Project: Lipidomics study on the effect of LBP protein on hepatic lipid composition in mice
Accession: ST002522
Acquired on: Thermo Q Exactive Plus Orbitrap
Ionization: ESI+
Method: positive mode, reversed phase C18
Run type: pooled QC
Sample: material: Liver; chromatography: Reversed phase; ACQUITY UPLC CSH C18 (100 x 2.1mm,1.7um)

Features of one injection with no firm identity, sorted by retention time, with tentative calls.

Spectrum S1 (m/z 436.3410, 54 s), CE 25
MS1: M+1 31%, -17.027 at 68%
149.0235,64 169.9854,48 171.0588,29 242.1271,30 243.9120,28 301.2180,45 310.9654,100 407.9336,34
Best ion formula, uncertain: C26H46NO4+. Another ion of the same compound would help confirm this. Much of the strong signal is not assigned to this ion.

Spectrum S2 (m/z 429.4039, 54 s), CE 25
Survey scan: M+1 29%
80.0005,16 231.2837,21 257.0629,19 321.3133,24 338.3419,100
Best ion formula, uncertain: C25H53N2O3+.
Peaks:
338.3419 C22H44NO+ (loss of C3H9NO2)

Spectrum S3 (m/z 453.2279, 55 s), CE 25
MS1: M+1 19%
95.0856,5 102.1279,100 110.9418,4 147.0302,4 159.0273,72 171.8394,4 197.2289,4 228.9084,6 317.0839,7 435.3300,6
Fragments with one fitting formula: 102.1279 C6H16N+, 95.0856 C7H11+.

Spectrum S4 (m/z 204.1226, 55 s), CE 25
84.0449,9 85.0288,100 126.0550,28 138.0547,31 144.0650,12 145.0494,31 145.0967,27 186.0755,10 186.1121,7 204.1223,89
[M]+ of C9H18NO4; a weak lead is Acetylcarnitine, CC(=O)OC(CC(=O)O)C[N+](C)(C)C or something close to it. The spectrum may be mixed.
Peaks:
204.1223 precursor
186.1121 C9H16NO3+ (loss of H2O)
145.0494 C6H9O4+ (loss of C3H9N)
144.0650 C6H10NO3+ (loss of C3H8O)
138.0547 C7H8NO2+ (loss of C2H10O2)
126.0550 C6H8NO2+ (loss of C3H10O2)
85.0288 C4H5O2+
84.0449 C4H6NO+
Possible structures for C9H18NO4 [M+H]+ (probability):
Acetylcarnitine, CC(=O)OC(CC(=O)O)C[N+](C)(C)C 0.30
none of these 0.70

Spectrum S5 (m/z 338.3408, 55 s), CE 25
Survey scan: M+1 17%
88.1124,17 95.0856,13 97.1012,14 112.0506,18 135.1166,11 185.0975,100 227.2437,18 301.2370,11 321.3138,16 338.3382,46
The ion is C22H44NO+. A better scan would help confirm this.

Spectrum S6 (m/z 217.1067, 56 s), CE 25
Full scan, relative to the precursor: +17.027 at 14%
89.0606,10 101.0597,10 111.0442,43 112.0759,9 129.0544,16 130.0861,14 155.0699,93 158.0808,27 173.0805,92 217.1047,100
Fragments with one fitting formula: 112.0759 C6H10NO+, 111.0442 C6H7O2+, 89.0606 C4H9O2+.

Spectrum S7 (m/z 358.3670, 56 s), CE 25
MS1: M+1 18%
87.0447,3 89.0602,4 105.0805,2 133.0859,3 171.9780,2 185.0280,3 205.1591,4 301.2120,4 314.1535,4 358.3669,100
Best ion formula, uncertain: C22H48NO2+.

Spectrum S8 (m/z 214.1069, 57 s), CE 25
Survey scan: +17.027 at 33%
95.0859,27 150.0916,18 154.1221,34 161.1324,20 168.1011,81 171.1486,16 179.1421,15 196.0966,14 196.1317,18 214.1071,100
The ion is C10H16NO4+.

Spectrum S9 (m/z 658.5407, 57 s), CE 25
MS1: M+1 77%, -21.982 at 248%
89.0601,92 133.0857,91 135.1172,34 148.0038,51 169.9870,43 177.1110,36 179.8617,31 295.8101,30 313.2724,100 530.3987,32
The ion is C41H72NO5+. Likely class: Glycerolipids. A better scan would help confirm this.
Peaks:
530.3987 C33H54O5+•
135.1172 C10H15+

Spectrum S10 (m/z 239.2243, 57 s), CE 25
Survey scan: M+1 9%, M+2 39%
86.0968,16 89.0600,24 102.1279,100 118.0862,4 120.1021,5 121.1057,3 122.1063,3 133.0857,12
Fragments with one fitting formula: 102.1279 C6H16N+, 86.0968 C5H12N+. Possible markers: 86.0968 (leucine or isoleucine immonium).

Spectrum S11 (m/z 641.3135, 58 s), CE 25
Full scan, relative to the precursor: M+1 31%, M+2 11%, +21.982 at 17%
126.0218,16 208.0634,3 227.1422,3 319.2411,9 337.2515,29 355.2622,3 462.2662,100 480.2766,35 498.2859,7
Best ion formula, uncertain: C28H53N2O10S2+.
Peaks:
337.2515 C16H37N2O3S+
319.2411 C16H35N2O2S+
126.0218 C2H8NO3S+
Possible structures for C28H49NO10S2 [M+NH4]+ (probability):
CC(CCC(=O)NCCS(=O)(=O)O)C1CCC2C3C(O)CC4CC(OS(=O)(=O)CCO)CCC4(C)C3CC(O)C12C (in silico) 0.15
none of these 0.85

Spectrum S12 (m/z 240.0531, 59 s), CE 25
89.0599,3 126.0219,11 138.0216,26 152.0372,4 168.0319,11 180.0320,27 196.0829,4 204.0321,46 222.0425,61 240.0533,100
The ion is C7H14NO6S+.
Peaks:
240.0533 precursor
204.0321 C7H10NO4S+ (loss of 2 H2O)
196.0829 C6H14NO6+ (loss of CS)
180.0320 C5H10NO4S+ (loss of C2H4O2)
168.0319 C4H10NO4S+ (loss of C3H4O2)
152.0372 C4H10NO3S+ (loss of C3H4O3)
138.0216 C3H8NO3S+
126.0219 C2H8NO3S+
89.0599 C4H9O2+
Possible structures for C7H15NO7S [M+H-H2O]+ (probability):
O=CC(O)C(O)C(O)CNCCS(=O)(=O)O (in silico) 0.22
none of these 0.78

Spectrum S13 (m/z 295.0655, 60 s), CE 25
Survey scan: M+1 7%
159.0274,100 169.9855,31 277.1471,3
Ranked ion formulas (unconfirmed): C11H11N4O6+ (80% of fragment height).

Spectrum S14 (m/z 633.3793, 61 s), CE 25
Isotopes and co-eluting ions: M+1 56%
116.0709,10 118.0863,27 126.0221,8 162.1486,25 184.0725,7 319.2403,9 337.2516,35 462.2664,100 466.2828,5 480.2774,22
Fragments with one fitting formula: 162.1486 C8H20NO2+, 118.0863 C5H12NO2+, 116.0709 C5H10NO2+.

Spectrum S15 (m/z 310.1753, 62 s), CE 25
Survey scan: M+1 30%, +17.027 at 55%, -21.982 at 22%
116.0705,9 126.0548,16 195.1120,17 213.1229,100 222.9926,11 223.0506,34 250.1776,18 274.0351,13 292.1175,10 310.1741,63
Fragments with one fitting formula: 116.0705 C5H10NO2+.

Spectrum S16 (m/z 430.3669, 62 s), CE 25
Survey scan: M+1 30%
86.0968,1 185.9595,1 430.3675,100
Best ion formula, uncertain: C28H48NO2+. Another ion of the same compound would help confirm this.

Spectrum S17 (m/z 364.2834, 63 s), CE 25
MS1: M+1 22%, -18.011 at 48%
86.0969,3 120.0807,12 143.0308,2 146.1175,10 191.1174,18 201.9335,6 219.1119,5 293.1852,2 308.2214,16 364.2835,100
Precursor loses C4H8 to 308.2214. Fragments with one fitting formula: 120.0807 C8H10N+, 86.0969 C5H12N+. Possible markers: 120.0807 (phenylalanine immonium), 86.0969 (leucine or isoleucine immonium).

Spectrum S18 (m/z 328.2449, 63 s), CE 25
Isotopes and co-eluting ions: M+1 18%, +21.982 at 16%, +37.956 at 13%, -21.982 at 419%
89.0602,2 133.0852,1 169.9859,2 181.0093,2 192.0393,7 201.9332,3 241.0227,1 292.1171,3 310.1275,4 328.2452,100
Best ion formula, uncertain: C16H35NNaO4+. Another ion of the same compound would help confirm this.

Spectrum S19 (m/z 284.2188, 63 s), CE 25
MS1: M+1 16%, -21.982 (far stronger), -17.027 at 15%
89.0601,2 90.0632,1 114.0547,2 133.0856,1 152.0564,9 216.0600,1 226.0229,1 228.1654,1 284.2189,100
The ion is C14H31NNaO3+. Another ion of the same compound would help confirm this.

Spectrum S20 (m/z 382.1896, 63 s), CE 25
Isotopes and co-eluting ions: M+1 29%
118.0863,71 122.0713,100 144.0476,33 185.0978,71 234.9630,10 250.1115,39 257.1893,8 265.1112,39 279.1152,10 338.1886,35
Fragments with one fitting formula: 122.0713 C6H8N3+, 118.0863 C5H12NO2+.

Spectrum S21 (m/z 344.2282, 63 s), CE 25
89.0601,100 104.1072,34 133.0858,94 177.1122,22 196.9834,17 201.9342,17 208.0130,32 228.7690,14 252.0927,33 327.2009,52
Best ion formula, uncertain: C14H34NO8+. The spectrum may be mixed.
Peaks:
327.2009 C14H31O8+ (loss of NH3)
177.1122 C8H17O4+
133.0858 C6H13O3+
89.0601 C4H9O2+

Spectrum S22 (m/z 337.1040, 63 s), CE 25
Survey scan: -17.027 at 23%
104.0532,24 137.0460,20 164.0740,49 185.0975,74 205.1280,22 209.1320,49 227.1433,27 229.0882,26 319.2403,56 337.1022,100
Fragments with one fitting formula: 137.0460 C5H5N4O+.

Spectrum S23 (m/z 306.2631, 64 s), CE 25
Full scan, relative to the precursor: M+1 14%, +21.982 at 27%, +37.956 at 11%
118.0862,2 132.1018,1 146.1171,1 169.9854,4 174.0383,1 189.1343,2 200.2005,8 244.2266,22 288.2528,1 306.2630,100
[M+H]+ of C16H35NO4; best candidate, uncertain: 2-[2-[2-(2-hydroxyethoxy)ethyl-octylamino]ethoxy]ethanol, CCCCCCCCN(CCOCCO)CCOCCO.
Peaks:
306.2630 precursor
288.2528 C16H34NO3+ (loss of H2O)
244.2266 C14H30NO2+ (loss of C2H6O2)
200.2005 C12H26NO+
118.0862 C5H12NO2+
Possible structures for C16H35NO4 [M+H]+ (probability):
2-[2-[2-(2-hydroxyethoxy)ethyl-octylamino]ethoxy]ethanol, CCCCCCCCN(CCOCCO)CCOCCO 0.64
none of these 0.36

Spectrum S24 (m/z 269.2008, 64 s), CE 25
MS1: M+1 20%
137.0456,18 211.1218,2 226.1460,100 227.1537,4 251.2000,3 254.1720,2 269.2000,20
[M+H]+ of C18H24N2; best candidate, uncertain: N-propan-2-yl-4-[4-(propan-2-ylamino)phenyl]aniline, CC(C)Nc1ccc(-c2ccc(NC(C)C)cc2)cc1.
Peaks:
269.2000 precursor
226.1460 C15H18N2+•
Possible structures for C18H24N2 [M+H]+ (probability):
N-propan-2-yl-4-[4-(propan-2-ylamino)phenyl]aniline, CC(C)Nc1ccc(-c2ccc(NC(C)C)cc2)cc1 0.57
none of these 0.43

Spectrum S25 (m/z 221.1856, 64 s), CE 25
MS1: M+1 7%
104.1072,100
Best ion formula, uncertain: C10H25N2O3+. A better scan would help confirm this.
Peaks:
104.1072 C5H14NO+

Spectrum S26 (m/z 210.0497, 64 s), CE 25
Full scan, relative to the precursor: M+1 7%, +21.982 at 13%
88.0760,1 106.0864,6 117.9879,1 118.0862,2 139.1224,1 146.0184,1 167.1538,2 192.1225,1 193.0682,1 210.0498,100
Unknown.

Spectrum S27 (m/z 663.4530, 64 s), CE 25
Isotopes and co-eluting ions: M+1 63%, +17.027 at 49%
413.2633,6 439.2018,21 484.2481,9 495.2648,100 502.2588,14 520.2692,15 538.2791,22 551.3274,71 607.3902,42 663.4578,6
Best ion formula, uncertain: C42H64O4P+. The call may need more than this one scan.
Peaks:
663.4578 precursor
607.3902 C38H56O4P+ (loss of C4H8)
551.3274 C34H48O4P+
495.2648 C30H40O4P+
Possible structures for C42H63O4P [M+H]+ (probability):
Tris(2,4-di-tert-butylphenyl)phosphate, CC(C)(C)c1ccc(OP(=O)(Oc2ccc(C(C)(C)C)cc2C(C)(C)C)Oc2ccc(C(C)(C)C)cc2C(C)(C)C)c(C(C)(C)C)c1 0.28
tris(3,5-ditert-butylphenyl) phosphate, CC(C)(C)c1cc(OP(=O)(Oc2cc(C(C)(C)C)cc(C(C)(C)C)c2)Oc2cc(C(C)(C)C)cc(C(C)(C)C)c2)cc(C(C)(C)C)c1 0.06
tris(2,5-ditert-butylphenyl) phosphate, CC(C)(C)c1ccc(C(C)(C)C)c(OP(=O)(Oc2cc(C(C)(C)C)ccc2C(C)(C)C)Oc2cc(C(C)(C)C)ccc2C(C)(C)C)c1 0.04
tris(3,4-ditert-butylphenyl) phosphate, CC(C)(C)c1ccc(OP(=O)(Oc2ccc(C(C)(C)C)c(C(C)(C)C)c2)Oc2ccc(C(C)(C)C)c(C(C)(C)C)c2)cc1C(C)(C)C 0.04
tris(2,3-ditert-butylphenyl) phosphate, CC(C)(C)c1cccc(OP(=O)(Oc2cccc(C(C)(C)C)c2C(C)(C)C)Oc2cccc(C(C)(C)C)c2C(C)(C)C)c1C(C)(C)C 0.03
none of these 0.55

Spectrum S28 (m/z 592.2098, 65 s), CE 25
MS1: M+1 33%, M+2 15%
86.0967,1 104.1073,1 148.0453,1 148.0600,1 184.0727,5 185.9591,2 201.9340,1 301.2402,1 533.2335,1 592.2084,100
Fragments with one fitting formula: 104.1073 C5H14NO+, 86.0967 C5H12N+. Possible markers: 104.1073 (choline).

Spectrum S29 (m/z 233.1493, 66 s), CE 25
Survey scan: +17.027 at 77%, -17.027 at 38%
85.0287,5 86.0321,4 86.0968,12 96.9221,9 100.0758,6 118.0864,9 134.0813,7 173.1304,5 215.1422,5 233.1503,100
Best ion formula, uncertain: C10H21N2O4+. Likely class: Carboxylic acids and derivatives.
Peaks:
233.1503 precursor
134.0813 C5H12NO3+ (loss of C5H9NO)
118.0864 C5H12NO2+
100.0758 C5H10NO+
86.0968 C5H12N+
85.0287 C4H5O2+

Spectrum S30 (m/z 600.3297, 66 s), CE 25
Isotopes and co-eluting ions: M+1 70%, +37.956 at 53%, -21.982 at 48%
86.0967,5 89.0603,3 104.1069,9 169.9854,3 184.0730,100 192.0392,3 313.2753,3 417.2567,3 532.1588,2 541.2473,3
Likely the lipid PC 22:5;O (C30H50NO9P, [M+H]+).
Peaks:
184.0730 C5H15NO4P+
104.1069 C5H14NO+
86.0967 C5H12N+

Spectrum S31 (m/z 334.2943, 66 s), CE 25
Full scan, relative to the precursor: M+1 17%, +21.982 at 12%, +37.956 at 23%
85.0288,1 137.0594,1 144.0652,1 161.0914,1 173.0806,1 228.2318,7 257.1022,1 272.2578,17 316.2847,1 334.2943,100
[M+H]+ of C18H39NO4; probably 2-[2-[decyl-[2-(2-hydroxyethoxy)ethyl]amino]ethoxy]ethanol, CCCCCCCCCCN(CCOCCO)CCOCCO or a near isomer. Likely class: Organonitrogen compounds.
Peaks:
334.2943 precursor
316.2847 C18H38NO3+ (loss of H2O)
272.2578 C16H34NO2+ (loss of C2H6O2)
228.2318 C14H30NO+
85.0288 C4H5O2+
Possible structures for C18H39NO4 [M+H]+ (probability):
2-[2-[decyl-[2-(2-hydroxyethoxy)ethyl]amino]ethoxy]ethanol, CCCCCCCCCCN(CCOCCO)CCOCCO 0.71
none of these 0.29

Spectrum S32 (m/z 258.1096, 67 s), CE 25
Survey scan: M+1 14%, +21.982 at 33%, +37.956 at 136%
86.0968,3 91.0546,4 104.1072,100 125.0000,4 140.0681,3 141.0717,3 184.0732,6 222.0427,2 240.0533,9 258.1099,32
Ranked ion formulas (unconfirmed): C8H21NO6P+ (64% of fragment height). Under C8H21NO6P+: fragments: 184.0732 C5H15NO4P+, 125.0000 C2H6O4P+, 104.1072 C5H14NO+. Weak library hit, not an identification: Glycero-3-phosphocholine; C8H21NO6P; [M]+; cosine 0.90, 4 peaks.

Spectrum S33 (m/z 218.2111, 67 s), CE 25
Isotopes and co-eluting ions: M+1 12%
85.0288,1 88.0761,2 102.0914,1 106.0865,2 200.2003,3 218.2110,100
The ion is C12H28NO2+.

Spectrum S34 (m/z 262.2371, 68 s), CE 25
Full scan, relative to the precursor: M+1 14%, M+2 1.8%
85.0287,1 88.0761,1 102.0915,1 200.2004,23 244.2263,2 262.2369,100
[M+H]+ of C14H31NO3; best candidate, uncertain: 2-[2-(2-hydroxyethoxy)ethyl-octylamino]ethanol, CCCCCCCCN(CCO)CCOCCO.
Peaks:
262.2369 precursor
200.2004 C12H26NO+ (loss of C2H6O2)
102.0915 C5H12NO+
88.0761 C4H10NO+
Possible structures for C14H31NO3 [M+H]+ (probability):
2-[2-(2-hydroxyethoxy)ethyl-octylamino]ethanol, CCCCCCCCN(CCO)CCOCCO 0.69
none of these 0.31
